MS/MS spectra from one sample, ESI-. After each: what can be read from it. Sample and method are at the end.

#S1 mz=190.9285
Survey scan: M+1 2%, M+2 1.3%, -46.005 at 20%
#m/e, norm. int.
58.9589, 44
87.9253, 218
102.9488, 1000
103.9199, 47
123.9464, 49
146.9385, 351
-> Likely inorganic or metal-containing ion. Estimated probability 0.80. RT = 2.5 min Energy setting: 57.

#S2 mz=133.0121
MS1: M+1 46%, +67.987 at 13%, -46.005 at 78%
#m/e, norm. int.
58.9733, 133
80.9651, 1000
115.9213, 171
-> Likely inorganic or metal-containing ion. This scan alone may not settle the call. Estimated probability 0.78. RT = 2.5 min Energy setting: 57.

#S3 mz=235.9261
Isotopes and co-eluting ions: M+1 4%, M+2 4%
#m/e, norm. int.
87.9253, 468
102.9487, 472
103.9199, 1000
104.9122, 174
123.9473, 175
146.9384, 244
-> Likely inorganic or metal-containing ion. Estimated probability 0.80. RT = 2.6 min Energy setting: 57.

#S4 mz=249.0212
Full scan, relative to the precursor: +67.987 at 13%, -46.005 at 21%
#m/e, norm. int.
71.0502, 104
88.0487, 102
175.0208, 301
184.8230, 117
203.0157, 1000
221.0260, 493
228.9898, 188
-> Likely calcium adduct ion: CaC8H14O4Cl-. Estimated probability 0.71. RT = 2.6 min Energy setting: 57.

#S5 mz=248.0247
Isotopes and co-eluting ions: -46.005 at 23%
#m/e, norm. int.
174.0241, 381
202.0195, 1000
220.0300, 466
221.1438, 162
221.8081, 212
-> Precursor loses CO to 220.0300, CH2O2 to 202.0195, C2H2O3 to 174.0241. RT = 2.6 min Energy setting: 57.

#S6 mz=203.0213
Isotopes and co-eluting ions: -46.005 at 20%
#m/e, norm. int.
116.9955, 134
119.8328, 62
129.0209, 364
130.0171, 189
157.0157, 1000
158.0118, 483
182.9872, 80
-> Precursor loses CH2O2 to 157.0157, C2H2O3 to 129.0209. RT = 2.6 min Energy setting: 57.

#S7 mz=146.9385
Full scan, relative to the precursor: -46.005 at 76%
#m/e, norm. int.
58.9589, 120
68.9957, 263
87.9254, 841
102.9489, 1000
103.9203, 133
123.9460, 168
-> Likely iron adduct ion: FeC2H3O4-. Estimated probability 0.96. RT = 2.6 min Energy setting: 57.

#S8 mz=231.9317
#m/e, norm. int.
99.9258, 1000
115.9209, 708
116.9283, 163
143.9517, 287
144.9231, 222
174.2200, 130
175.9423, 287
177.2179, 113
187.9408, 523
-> Likely inorganic or metal-containing ion. Estimated probability 0.80. RT = 2.6 min Energy setting: 57.

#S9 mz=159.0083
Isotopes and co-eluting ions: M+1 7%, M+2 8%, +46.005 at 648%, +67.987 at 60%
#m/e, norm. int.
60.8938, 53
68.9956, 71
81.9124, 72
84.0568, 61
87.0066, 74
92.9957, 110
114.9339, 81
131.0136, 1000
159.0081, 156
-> Precursor loses CO to 131.0136. RT = 2.6 min Energy setting: 57.

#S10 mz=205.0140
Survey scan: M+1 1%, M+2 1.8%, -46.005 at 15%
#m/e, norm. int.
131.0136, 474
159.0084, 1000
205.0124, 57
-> Precursor loses CH2O2 to 159.0084, C2H2O3 to 131.0136. RT = 2.6 min Energy setting: 57.

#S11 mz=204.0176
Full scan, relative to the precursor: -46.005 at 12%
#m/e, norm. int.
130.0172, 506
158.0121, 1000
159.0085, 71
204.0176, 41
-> Likely metal adduct ion. Estimated probability 0.64. RT = 2.6 min Energy setting: 57.

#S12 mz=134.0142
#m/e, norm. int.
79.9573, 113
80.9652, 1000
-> Likely inorganic or metal-containing ion. Estimated probability 0.65. The spectrum may be mixed. RT = 2.6 min Energy setting: 57.

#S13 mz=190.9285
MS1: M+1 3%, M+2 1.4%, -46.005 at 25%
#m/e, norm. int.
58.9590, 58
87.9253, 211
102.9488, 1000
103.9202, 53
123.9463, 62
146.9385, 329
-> Likely inorganic or metal-containing ion. Estimated probability 0.80. RT = 2.6 min Energy setting: 57.

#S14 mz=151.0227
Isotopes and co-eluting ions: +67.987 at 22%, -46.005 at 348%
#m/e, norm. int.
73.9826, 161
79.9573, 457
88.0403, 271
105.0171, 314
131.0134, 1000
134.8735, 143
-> Precursor loses CH2O2 to 105.0171. RT = 2.6 min Energy setting: 57.

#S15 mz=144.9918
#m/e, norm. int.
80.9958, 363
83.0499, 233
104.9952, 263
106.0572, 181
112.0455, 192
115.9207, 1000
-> Tentative composition C3HF4O2-. Much of the strong signal is not assigned to this ion. The spectrum may be mixed. RT = 2.6 min Energy setting: 57.

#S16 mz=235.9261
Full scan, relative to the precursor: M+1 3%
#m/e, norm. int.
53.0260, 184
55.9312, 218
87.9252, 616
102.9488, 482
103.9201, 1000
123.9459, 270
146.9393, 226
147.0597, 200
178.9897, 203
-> Likely inorganic or metal-containing ion. Estimated probability 0.80. RT = 2.6 min Energy setting: 57.

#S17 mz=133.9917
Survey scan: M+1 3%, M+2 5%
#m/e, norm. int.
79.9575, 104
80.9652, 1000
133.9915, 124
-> C3H4NO3S-; most likely C3H5NO3S as [M-H]-. No structure assigned. This scan alone may not settle the call. Estimated probability 0.84. RT = 2.6 min Energy setting: 57.
Structure candidates for C3H5NO3S [M-H]-, most likely first: 0.43 2-cyanoethanesulfonic acid, N#CCCS(=O)(=O)O; 0.03 1-cyanoethyl hydrogen sulfite, CC(C#N)OS(=O)O; 0.03 prop-2-ynylsulfamic acid, C#CCNS(=O)(=O)O; 0.51 other
Peak assignments: 80.9652: HO3S-; 133.9915: C3H4NO3S- precursor

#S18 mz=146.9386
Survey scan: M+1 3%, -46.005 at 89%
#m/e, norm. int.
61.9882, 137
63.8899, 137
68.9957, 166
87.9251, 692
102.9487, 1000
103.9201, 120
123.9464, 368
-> Likely inorganic or metal-containing ion. Estimated probability 0.80. RT = 2.6 min Energy setting: 57.

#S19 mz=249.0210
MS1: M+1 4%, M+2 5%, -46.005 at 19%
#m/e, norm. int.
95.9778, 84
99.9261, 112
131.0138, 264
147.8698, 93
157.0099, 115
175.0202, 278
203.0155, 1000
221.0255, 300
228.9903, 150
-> Likely calcium adduct ion: CaC8H14O4Cl-. Estimated probability 0.71. RT = 2.7 min Energy setting: 57.

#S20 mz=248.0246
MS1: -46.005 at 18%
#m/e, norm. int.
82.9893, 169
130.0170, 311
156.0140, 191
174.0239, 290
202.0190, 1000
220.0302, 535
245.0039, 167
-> Precursor loses CO to 220.0302, CH2O2 to 202.0190, C2H2O3 to 174.0239. RT = 2.7 min Energy setting: 57.

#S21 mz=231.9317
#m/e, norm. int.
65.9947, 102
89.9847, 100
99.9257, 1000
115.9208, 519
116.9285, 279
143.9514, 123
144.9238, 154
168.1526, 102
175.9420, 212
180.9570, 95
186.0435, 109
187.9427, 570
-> Likely inorganic or metal-containing ion. Estimated probability 0.80. RT = 2.7 min Energy setting: 57.

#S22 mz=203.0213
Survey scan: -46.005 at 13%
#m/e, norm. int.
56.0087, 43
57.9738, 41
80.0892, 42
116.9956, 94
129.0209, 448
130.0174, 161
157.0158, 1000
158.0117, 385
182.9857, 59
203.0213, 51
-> Precursor loses CH2O2 to 157.0158, C2H2O3 to 129.0209. RT = 2.7 min Energy setting: 57.

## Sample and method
Mass spectrometer: Thermo Q Exactive HF hybrid Orbitrap
Sample: run type: blank
Dataset: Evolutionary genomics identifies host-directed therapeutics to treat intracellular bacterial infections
